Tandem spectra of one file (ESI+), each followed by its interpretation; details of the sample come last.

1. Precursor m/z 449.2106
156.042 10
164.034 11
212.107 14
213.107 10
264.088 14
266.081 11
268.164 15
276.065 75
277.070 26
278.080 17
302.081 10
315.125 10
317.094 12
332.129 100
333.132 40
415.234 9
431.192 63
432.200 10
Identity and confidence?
Ion C26H29N2O5+, likely [M+H]+ of C26H28N2O5; structure open. Confidence 0.88. Retention time: 5.6 min.

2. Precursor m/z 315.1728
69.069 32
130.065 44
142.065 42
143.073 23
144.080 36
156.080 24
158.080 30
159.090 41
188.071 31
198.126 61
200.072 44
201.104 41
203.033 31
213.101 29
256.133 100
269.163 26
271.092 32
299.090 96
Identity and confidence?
Mass differences fit CH2O2 to 269.163. Ion C18H23N2O3+, likely [M+H]+ of C18H22N2O3; structure open. Confidence 0.90. Retention time: 5.7 min.
Candidates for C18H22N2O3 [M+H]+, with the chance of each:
Ac-r-N-DMAT, C=CC(C)(C)n1cc(CC(NC(C)=O)C(=O)O)c2ccccc21: 0.27
CC(=O)NC(Cc1c[nH]c2cc(CC=C(C)C)ccc12)C(=O)O: 0.03
other: 0.70

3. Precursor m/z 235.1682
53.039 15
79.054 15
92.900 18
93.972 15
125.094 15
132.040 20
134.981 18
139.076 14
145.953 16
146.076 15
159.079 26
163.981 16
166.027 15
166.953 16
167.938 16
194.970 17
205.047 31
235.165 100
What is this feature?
Tentative composition C13H24NaO2+. Another ion of the same compound would help confirm this. Much of the strong signal is not assigned to this ion. Retention time: 5.8 min.

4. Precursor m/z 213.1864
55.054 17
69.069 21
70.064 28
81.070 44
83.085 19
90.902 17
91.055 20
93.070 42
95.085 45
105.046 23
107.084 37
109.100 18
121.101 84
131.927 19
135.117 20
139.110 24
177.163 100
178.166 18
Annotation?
Mass differences fit 2 H2O to 177.163. Fragments with one fitting formula: 83.085 C6H11+, 81.070 C6H9+, 55.054 C4H7+. Retention time: 5.8 min.

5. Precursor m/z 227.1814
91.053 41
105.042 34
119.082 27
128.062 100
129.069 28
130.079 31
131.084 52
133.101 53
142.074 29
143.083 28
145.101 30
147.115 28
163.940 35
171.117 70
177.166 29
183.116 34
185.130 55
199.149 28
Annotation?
Mass differences fit C2H4 to 199.149, C4H8 to 171.117. The ion is C17H23+. This scan alone may not settle the call. Retention time: 5.9 min.

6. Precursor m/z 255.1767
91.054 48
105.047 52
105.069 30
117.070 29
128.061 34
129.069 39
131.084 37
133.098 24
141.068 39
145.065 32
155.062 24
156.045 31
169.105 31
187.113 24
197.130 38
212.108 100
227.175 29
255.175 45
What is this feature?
Tentative composition C18H23O+. Much of the strong signal is not assigned to this ion. Retention time: 5.9 min.

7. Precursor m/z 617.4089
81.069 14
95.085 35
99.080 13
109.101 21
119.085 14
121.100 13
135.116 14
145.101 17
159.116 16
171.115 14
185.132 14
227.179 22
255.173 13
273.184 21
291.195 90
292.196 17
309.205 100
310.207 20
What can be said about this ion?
Tentative composition C36H57O8+. Confidence 0.81. Retention time: 5.9 min.

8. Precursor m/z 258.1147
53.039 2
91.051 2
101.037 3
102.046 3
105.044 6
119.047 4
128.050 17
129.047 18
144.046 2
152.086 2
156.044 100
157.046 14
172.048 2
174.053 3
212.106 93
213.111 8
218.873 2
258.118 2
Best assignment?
Mass differences fit CH2O2 to 212.106. Ion C15H16NO3+, likely [M+H]+ of C15H15NO3; structure open. Confidence 0.84. Retention time: 6.0 min.

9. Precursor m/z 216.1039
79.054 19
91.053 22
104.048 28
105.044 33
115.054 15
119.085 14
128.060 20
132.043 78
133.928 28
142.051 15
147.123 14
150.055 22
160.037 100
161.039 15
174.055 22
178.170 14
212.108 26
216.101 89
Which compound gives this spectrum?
Mass differences fit C3H6 to 174.055. Ion C13H14NO2+, likely [M+H]+ of C13H13NO2; structure open. Much of the strong signal is not assigned to this ion. Retention time: 6.0 min.

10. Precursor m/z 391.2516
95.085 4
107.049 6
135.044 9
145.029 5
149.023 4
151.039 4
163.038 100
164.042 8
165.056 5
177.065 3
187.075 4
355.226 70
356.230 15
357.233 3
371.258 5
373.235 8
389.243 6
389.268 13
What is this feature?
Mass differences fit 2 H2O to 355.226. Ion C23H35O5+, likely [M+H]+ of C23H34O5; structure open. Confidence 0.84. Retention time: 6.1 min.
Candidates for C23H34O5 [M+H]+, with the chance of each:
Parvisporin, CC(=CCc1c(O)cc(CO)c(C=O)c1O)CCC=C(C)CCCC(C)(C)O: 0.08
CC(=CCc1c(O)cc(C)c(C(=O)O)c1O)CCC1(C)C(C)CCC(O)C1C: 0.06
Grifolinol, CC(C)=CCCC(C)(O)CCCC(C)=CCc1c(O)cc(C)c(C(=O)O)c1O: 0.04
other: 0.82

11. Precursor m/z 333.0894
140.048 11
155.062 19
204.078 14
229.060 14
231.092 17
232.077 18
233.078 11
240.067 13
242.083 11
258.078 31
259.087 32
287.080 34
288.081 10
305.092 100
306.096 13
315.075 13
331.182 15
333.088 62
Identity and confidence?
Mass differences fit H2O to 315.075, CO to 305.092, CH2O2 to 287.080. Ion C19H13N2O4+, likely [M+H]+ of C19H12N2O4; structure open. Confidence 0.76. Retention time: 6.1 min.
Candidates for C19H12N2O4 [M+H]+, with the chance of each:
O=C(O)C1=C2C(O)=Nc3cccc(c32)C2(C1)C(O)=Nc1ccccc12: 0.38
Cc1nc2ccccc2c2c1C(=O)N(c1cccc(C(=O)O)c1)C2=O: 0.03
other: 0.59

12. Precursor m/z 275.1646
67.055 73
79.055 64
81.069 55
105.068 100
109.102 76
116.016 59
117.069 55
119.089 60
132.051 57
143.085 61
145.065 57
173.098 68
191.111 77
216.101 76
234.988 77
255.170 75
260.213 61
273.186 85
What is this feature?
Tentative composition C15H24NaO3+. Much of the strong signal is not assigned to this ion. Retention time: 6.1 min.

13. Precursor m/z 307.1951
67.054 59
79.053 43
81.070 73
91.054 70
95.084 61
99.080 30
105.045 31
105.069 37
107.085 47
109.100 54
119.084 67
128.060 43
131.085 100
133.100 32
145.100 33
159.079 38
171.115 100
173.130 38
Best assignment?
Tentative composition C18H27O4+. Confidence 0.58. Retention time: 6.2 min.

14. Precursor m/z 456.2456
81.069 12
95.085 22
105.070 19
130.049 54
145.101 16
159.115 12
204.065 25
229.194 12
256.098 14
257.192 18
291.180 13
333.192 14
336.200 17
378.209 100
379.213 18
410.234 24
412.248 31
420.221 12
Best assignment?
Mass differences fit 2 H2O to 420.221, CH2O2 to 410.234. Tentative composition C23H38NO6S+. Confidence 0.85. Retention time: 6.2 min.

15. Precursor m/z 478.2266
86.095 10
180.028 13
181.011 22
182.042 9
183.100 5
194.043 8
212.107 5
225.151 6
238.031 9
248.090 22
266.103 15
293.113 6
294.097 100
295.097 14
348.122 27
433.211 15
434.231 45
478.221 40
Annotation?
Mass differences fit CO2 to 434.231. Tentative composition C23H37NNaO6S+. Another ion of the same compound would help confirm this. Confidence 0.77. Retention time: 6.2 min.

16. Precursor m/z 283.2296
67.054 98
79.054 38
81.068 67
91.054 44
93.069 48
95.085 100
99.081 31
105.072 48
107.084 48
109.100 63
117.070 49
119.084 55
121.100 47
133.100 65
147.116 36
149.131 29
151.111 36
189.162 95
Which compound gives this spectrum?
Tentative composition C17H31O3+. Confidence 0.82. Retention time: 6.3 min.

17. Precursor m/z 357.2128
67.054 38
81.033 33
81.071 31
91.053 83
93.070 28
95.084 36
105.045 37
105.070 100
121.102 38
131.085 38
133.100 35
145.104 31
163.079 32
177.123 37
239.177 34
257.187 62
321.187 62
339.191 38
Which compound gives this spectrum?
Mass differences fit 2 H2O to 321.187. Fragments with one fitting formula: 131.085 C10H11+, 105.070 C8H9+, 93.070 C7H9+, 67.054 C5H7+. Retention time: 6.3 min.

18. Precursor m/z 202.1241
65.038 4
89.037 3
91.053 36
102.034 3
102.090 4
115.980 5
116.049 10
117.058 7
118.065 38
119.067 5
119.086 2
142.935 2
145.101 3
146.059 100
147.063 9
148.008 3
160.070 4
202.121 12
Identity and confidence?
Mass differences fit C4H8 to 146.059. Ion C13H16NO+, likely [M+H]+ of C13H15NO; structure open. Confidence 0.71. Retention time: 6.5 min.

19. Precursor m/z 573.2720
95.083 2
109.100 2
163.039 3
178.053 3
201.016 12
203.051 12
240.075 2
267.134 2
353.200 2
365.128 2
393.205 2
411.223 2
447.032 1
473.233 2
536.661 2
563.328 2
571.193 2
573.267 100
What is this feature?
Mass differences fit C6H12O6 to 393.205. Tentative composition C29H42NaO10+. Confidence 0.84. Retention time: 6.5 min.

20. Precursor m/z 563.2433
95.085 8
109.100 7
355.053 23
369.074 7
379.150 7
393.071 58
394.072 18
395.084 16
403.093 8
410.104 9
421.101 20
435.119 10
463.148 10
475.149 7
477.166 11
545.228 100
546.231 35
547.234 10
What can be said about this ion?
Mass differences fit H2O to 545.228. Fragments with one fitting formula: 95.085 C7H11+. Retention time: 6.5 min.

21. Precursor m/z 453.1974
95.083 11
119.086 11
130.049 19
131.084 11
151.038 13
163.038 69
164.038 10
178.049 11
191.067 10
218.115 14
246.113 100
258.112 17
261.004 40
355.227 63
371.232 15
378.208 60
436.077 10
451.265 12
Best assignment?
Fragments with one fitting formula: 130.049 C5H8NO3+, 119.086 C9H11+. Retention time: 6.5 min.

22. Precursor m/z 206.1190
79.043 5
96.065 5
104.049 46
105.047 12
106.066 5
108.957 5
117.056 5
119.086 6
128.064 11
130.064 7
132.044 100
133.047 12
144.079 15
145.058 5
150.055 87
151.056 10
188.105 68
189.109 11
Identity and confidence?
Mass differences fit C4H8 to 150.055. Ion C12H16NO2+, likely [M+H]+ of C12H15NO2; structure open. Confidence 0.84. Retention time: 6.6 min.
Candidates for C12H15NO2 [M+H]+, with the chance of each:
2-amino-3-(3-methylbut-2-enyl)benzoic acid, CC(C)=CCc1cccc(C(=O)O)c1N: 0.10
other: 0.90

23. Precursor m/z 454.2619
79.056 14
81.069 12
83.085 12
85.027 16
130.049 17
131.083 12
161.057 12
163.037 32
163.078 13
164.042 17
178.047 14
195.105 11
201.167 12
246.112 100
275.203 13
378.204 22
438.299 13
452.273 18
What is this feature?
Ion C25H37NNaO5+, likely [M+Na]+ of C25H37NO5; structure open. Another ion of the same compound would help confirm this. Confidence 0.83. Retention time: 6.6 min.

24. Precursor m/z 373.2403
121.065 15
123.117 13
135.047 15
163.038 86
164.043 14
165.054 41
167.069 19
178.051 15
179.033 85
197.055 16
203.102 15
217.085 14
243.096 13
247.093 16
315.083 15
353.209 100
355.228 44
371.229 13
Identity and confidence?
Ion C23H33O4+, likely [M+H]+ of C23H32O4; structure open. Confidence 0.84. Retention time: 6.6 min.

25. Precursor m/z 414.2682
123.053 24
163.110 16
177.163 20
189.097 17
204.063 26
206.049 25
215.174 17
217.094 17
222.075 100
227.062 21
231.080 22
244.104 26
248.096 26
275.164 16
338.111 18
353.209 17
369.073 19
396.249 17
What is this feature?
Tentative composition C25H36NO4+. Much of the strong signal is not assigned to this ion. Retention time: 6.6 min.

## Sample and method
Source: Stachybotrys
Acquired on: Xevo G2 Q-Tof
Data set: Stachybotrys at
Repository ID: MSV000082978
